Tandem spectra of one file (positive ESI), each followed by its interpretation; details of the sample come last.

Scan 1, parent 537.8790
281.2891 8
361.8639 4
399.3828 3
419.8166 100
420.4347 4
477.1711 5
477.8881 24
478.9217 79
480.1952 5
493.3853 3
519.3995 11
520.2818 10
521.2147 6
Likely inorganic or metal-containing ion. This scan alone may not settle the call. (p = 0.75). Eluted at 28.5 min.

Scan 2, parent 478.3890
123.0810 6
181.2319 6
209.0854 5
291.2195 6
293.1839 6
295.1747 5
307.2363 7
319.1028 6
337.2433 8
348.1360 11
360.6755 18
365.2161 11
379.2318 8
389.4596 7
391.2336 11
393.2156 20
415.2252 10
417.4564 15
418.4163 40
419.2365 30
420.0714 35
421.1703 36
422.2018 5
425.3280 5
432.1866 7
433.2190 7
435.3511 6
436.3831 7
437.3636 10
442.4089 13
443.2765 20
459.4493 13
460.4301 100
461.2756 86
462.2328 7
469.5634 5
Best ion formula, uncertain: C29H52NO4+. This scan alone may not settle the call. Eluted at 28.8 min.

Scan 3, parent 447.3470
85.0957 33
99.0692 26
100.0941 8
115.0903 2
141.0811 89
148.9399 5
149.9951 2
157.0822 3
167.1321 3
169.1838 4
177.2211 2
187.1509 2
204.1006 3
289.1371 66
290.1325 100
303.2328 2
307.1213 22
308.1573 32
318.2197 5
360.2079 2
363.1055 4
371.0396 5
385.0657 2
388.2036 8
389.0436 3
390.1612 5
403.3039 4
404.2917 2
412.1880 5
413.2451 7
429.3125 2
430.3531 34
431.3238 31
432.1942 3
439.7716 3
Best ion formula, uncertain: C28H47O4+. This scan alone may not settle the call. Some main peaks are unassigned, so the spectrum may be mixed. Eluted at 29.1 min.

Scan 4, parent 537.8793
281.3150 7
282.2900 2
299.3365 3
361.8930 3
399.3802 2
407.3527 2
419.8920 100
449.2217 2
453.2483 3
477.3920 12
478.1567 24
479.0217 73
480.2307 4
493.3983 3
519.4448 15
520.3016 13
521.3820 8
Likely inorganic or metal-containing ion. This scan alone may not settle the call. (p = 0.77). Eluted at 29.2 min.

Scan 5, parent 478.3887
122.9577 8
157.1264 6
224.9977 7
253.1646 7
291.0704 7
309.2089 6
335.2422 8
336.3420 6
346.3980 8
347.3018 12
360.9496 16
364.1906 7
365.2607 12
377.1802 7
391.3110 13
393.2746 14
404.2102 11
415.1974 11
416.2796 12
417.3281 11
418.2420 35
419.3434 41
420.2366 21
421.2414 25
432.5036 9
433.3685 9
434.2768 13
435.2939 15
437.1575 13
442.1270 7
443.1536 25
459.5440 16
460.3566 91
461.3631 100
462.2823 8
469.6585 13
Best ion formula, uncertain: C29H52NO4+. This scan alone may not settle the call. Eluted at 29.6 min.

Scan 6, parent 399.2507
95.0856 2
98.9841 12 H4O4P+
101.0597 2
101.0961 16 C6H13O+
109.1013 3
111.0442 3
123.0416 4
125.0001 6 C2H6O4P+
129.0550 2
137.0574 3
143.0107 22 C2H8O5P+
181.0837 3
183.0630 3
195.0997 3
199.0734 100 C6H16O5P+
209.0789 3
213.0553 7
243.1002 3
267.1210 7
296.2948 7
299.1628 15 C12H28O6P+
309.2801 3
325.1626 4
353.3214 5
381.3158 8
[M+H]+ of C18H39O7P, probably Tri(butoxyethyl)phosphate, CCCCOCCOP(=O)(OCCOCCCC)OCCOCCCC. Class: Organic phosphoric acids and derivatives. (p = 0.89). Eluted at 29.6 min.
Possible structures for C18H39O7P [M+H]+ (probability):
Tri(butoxyethyl)phosphate, CCCCOCCOP(=O)(OCCOCCCC)OCCOCCCC 0.89
other 0.11

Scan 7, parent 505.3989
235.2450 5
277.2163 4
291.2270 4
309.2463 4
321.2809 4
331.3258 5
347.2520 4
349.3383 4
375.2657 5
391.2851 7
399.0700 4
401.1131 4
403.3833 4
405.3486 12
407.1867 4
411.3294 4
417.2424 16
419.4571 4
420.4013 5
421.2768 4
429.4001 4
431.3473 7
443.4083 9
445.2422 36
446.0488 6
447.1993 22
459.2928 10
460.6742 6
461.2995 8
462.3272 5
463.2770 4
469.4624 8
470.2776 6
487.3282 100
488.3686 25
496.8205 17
Best ion formula, uncertain: C30H53N2O4+. This scan alone may not settle the call. Eluted at 29.7 min.

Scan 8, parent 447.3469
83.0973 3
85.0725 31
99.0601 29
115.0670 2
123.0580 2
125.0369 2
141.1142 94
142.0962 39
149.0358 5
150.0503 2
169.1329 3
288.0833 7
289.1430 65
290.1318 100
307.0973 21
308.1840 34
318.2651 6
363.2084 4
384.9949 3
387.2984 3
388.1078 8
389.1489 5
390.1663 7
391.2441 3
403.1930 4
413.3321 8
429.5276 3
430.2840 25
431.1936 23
Best ion formula, uncertain: C28H47O4+. This scan alone may not settle the call. Some main peaks are unassigned, so the spectrum may be mixed. Eluted at 30.1 min.

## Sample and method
Instrument: LTQ Velos ETD
Method: LC-MS/MS lipidomics positive mode
Run type: blank
Data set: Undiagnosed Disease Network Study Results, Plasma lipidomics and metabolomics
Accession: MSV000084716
